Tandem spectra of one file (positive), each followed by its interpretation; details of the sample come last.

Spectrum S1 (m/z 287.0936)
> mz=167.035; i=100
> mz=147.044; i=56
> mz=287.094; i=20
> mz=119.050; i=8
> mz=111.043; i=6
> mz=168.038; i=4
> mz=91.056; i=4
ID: Likely formula C16H14O5 ([M+H]+, ion C16H15O5+). This scan alone may not settle the call. Confidence 0.80. Observed at 5.7 min.
Peak formulas, by exact mass: 111.043: C6H7O2+; 119.050: C8H7O+; 147.044: C9H7O2+; 167.035: C8H7O4+; 287.094: precursor
Chance of each structure for C16H14O5 [M+H]+: 0.14 Isooxypeucedanin, CC(C)C(=O)COc1c2ccoc2cc2oc(=O)ccc12; 0.86 not listed

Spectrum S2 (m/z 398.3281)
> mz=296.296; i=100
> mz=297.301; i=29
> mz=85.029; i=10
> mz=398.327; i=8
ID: A weak lead: CAR 16:1, C23H44NO4, [M]+. Confidence 0.56. Observed at 7.0 min.
Peak formulas, by exact mass: 85.029: C4H5O2+; 296.296: C19H38NO+; 398.327: precursor

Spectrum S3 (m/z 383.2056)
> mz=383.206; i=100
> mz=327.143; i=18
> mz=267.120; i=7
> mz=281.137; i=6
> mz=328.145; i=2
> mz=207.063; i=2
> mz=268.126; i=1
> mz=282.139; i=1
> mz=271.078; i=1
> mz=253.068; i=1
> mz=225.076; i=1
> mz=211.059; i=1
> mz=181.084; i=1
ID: [M+Na]+ of C18H32O7, probably Tributyl citrate, CCCCOC(=O)CC(O)(CC(=O)OCCCC)C(=O)OCCCC. Confidence 0.87. Observed at 7.5 min.
Peak formulas, by exact mass: 181.084: C8H14NaO3+; 207.063: C9H12NaO4+; 211.059: C8H12NaO5+; 225.076: C9H14NaO5+; 253.068: C10H14NaO6+; 267.120: C12H20NaO5+; 271.078: C10H16NaO7+; 327.143: C14H24NaO7+ (loss of C4H8); 383.206: precursor
Chance of each structure for C18H32O7 [M+Na]+: 0.87 Tributyl citrate, CCCCOC(=O)CC(O)(CC(=O)OCCCC)C(=O)OCCCC; 0.06 tris(2-methylpropyl) 2-hydroxypropane-1,2,3-tricarboxylate, CC(C)COC(=O)CC(O)(CC(=O)OCC(C)C)C(=O)OCC(C)C; 0.07 not listed

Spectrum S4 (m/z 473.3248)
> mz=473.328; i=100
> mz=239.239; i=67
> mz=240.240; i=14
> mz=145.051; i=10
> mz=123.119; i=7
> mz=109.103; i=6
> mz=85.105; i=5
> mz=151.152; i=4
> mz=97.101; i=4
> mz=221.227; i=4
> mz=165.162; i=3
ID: Low-mass fragments fit 123.119 C9H15+, 109.103 C8H13+, 97.101 C7H13+. Tentative formulas, best first: C29H45O5+ 0.20; C24H45N2O7+ 0.13. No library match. Observed at 9.4 min.

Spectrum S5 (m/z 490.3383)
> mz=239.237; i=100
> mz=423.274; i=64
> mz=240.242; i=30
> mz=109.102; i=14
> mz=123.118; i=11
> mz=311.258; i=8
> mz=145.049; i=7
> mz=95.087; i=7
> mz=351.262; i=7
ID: Low-mass fragments fit 123.118 C9H15+, 109.102 C8H13+, 95.087 C7H11+. Formula: undetermined. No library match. Observed at 9.4 min.

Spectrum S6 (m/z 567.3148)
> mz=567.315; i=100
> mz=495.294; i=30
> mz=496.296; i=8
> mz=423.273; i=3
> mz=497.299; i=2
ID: Tentative formulas, best first: C25H47N2O12+ 0.08. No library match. Observed at 9.5 min.

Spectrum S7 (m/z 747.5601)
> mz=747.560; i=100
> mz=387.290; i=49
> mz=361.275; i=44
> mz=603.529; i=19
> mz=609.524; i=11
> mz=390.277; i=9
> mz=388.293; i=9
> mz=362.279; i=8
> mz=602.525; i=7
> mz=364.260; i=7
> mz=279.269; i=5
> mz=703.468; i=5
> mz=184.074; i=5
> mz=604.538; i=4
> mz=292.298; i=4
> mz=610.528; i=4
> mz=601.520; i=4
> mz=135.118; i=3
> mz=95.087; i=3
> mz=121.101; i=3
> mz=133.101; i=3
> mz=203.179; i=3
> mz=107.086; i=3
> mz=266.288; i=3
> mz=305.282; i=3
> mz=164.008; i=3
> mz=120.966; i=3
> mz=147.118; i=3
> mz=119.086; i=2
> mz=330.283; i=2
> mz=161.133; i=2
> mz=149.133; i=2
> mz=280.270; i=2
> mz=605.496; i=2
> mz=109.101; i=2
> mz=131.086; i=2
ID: Low-mass fragments fit 147.118 C11H15+, 135.118 C10H15+, 95.087 C7H11+. Formula: undetermined. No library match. Observed at 9.7 min.

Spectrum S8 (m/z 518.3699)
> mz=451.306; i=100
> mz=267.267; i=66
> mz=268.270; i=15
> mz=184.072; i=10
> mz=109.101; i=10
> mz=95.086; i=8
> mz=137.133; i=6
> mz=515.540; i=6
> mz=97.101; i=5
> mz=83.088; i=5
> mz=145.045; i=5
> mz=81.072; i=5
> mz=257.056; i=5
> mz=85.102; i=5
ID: Likely formula C27H48O8 ([M+NH4]+, ion C27H52NO8+). Another ion of the same compound would help confirm this. Confidence 0.72. Observed at 9.9 min.
Peak formulas, by exact mass: 85.102: C6H13+; 95.086: C7H11+; 97.101: C7H13+; 109.101: C8H13+; 137.133: C10H17+; 267.267: C18H35O+; 451.306: C26H43O6+ (loss of CH9NO2)

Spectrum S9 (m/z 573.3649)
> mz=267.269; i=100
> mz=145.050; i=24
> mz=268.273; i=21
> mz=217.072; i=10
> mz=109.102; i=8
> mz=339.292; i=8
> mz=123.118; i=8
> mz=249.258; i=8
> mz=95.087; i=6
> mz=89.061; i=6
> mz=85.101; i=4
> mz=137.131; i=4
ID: Tentatively CC(C)CCCCCCCCCCCCCCC(=O)OC(C)C(=O)OC(C)C(=O)OC(C)C(=O)OC(C)C(=O)O or a related isomer (C30H52O10, [M+H]+). Confidence 0.52. Observed at 10.0 min.
Peak formulas, by exact mass: 85.101: C6H13+; 89.061: C4H9O2+; 95.087: C7H11+; 109.102: C8H13+; 123.118: C9H15+; 145.050: C6H9O4+; 217.072: C9H13O6+; 249.258: C18H33+; 267.269: C18H35O+; 339.292: C21H39O3+
Chance of each structure for C30H52O10 [M+H]+: 0.27 CC(C)CCCCCCCCCCCCCCC(=O)OC(C)C(=O)OC(C)C(=O)OC(C)C(=O)OC(C)C(=O)O; 0.19 CCCCCCCCCCCCCCCCCC(=O)OC(C)C(=O)OC(C)C(=O)OC(C)C(=O)OC(C)C(=O)O; 0.54 not listed

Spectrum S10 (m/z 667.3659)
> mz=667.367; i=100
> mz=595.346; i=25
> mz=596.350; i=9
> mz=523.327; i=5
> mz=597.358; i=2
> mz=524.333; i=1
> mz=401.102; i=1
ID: Tentative formulas, best first: C42H51O7+ 0.13. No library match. Observed at 10.0 min.

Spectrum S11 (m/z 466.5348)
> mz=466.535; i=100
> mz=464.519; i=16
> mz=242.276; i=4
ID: The ion is C32H68N+. Observed at 10.3 min.

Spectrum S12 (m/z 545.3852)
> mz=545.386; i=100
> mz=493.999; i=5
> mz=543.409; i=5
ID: Ion formula probably C31H54NaO6+. This scan alone may not settle the call. Observed at 10.4 min.

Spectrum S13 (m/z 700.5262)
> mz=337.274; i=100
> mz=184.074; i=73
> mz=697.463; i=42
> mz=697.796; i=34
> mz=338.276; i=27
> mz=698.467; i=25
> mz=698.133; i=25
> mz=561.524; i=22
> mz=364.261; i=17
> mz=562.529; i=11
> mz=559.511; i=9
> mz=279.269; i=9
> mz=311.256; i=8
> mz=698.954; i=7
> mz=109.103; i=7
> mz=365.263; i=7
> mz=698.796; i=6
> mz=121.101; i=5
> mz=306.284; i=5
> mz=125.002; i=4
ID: Ion formula probably C39H75NO7P+. Confidence 0.88. Observed at 10.6 min.
Peak formulas, by exact mass: 109.103: C8H13+; 121.101: C9H13+; 125.002: C2H6O4P+; 184.074: C5H15NO4P+; 279.269: C19H35O+; 311.256: C19H35O3+; 337.274: C21H37O3+; 364.261: C18H39NO4P+; 559.511: C37H67O3+; 561.524: C37H69O3+

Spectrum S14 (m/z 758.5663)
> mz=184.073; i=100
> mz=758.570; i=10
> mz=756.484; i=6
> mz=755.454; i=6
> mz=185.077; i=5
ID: Ion formula probably C42H81NO8P+. This scan alone may not settle the call. Confidence 0.74. Observed at 11.6 min.
Peak formulas, by exact mass: 184.073: C5H15NO4P+; 758.570: precursor

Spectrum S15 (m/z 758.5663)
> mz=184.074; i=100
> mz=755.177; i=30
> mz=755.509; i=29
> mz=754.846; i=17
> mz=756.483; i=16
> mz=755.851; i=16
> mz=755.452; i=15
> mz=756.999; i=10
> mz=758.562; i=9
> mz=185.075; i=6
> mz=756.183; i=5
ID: Likely formula C42H80NO8P ([M+H]+, ion C42H81NO8P+). Some main peaks are unassigned, so the spectrum may be mixed. Observed at 12.4 min.

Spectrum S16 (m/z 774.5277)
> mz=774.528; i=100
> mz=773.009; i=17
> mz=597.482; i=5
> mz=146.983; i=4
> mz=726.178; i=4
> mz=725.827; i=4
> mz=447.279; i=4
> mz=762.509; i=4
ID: Ion formula probably C41H77NO10P+. This scan alone may not settle the call. Observed at 12.9 min.

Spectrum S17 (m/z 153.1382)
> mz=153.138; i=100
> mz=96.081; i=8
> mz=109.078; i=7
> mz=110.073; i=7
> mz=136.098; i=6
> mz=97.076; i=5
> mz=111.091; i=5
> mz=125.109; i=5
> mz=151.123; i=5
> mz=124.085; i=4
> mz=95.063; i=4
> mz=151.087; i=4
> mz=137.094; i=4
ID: The ion is C9H17N2+. Observed at 13.1 min.

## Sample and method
Source given for the study: food metagenome
Instrument: maXis
Food category: food_source_complex
Material: Pizza_with_pepperoni_from_restaurant_or_fast_food_regular_crust
Setting: solid material, frozen
Extract: ethanol-water (19:1)
Method: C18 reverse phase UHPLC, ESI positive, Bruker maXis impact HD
Study: GFOP - Food - Beverage - Data set 1
Repository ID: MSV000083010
